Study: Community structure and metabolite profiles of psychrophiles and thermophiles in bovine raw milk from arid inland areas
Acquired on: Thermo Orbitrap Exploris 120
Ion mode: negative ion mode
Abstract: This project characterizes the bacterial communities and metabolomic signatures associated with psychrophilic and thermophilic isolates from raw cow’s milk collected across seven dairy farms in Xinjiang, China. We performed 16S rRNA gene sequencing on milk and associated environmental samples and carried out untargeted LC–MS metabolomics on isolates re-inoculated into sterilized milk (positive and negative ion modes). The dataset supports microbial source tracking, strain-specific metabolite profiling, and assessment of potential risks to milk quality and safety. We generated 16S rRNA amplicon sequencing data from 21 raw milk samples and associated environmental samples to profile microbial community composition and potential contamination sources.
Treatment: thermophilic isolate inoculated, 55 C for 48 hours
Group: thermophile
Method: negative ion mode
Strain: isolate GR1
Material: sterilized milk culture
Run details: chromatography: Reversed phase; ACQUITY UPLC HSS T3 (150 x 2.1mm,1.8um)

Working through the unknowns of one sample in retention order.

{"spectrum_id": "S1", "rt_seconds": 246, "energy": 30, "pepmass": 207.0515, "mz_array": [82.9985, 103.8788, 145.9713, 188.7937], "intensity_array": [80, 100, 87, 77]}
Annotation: Tentative composition C7H11O7-. Some main peaks are unassigned, so the spectrum may be mixed.

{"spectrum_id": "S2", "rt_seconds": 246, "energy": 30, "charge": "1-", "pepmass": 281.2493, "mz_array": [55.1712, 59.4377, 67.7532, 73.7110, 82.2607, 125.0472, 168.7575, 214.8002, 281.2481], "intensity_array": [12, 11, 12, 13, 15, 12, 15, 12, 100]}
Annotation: Tentative composition C18H33O2-. A better scan would help confirm this. Some main peaks are unassigned, so the spectrum may be mixed.

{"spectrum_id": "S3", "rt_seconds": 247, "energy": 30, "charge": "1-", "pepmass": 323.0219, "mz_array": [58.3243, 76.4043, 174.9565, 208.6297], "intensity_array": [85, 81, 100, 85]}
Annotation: Reads as inorganic or metal-containing ion. A better scan would help confirm this. (p = 0.78)

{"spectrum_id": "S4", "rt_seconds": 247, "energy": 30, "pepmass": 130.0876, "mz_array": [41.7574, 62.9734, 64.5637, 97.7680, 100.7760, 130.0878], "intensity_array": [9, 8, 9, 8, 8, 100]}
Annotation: The ion is C6H12NO2-. A better scan would help confirm this.

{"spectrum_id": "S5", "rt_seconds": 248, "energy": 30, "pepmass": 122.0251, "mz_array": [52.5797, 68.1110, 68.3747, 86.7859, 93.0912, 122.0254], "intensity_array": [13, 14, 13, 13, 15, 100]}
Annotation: The ion is C6H4NO2-. A better scan would help confirm this.

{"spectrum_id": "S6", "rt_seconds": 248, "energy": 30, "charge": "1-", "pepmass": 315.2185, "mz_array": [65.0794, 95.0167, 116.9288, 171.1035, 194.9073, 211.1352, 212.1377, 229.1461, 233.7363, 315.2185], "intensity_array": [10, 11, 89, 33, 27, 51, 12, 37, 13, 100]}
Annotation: Tentative composition C17H31O5-.

{"spectrum_id": "S7", "rt_seconds": 248, "energy": 30, "pepmass": 271.1207, "mz_array": [57.9973, 114.9343, 122.0619, 122.0723, 175.0495, 271.1211], "intensity_array": [26, 50, 100, 34, 35, 61], "ann": ["", "", "C7H8NO-", "C6H8N3-", "", "C14H15N4O2- precursor"]}
Annotation: Tentative composition C14H15N4O2-. (p = 0.51)

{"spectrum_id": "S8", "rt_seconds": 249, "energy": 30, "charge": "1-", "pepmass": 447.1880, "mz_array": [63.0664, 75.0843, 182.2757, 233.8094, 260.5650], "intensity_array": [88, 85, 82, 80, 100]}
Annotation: Tentative composition C20H31O11-. A better scan would help confirm this. Some main peaks are unassigned, so the spectrum may be mixed.
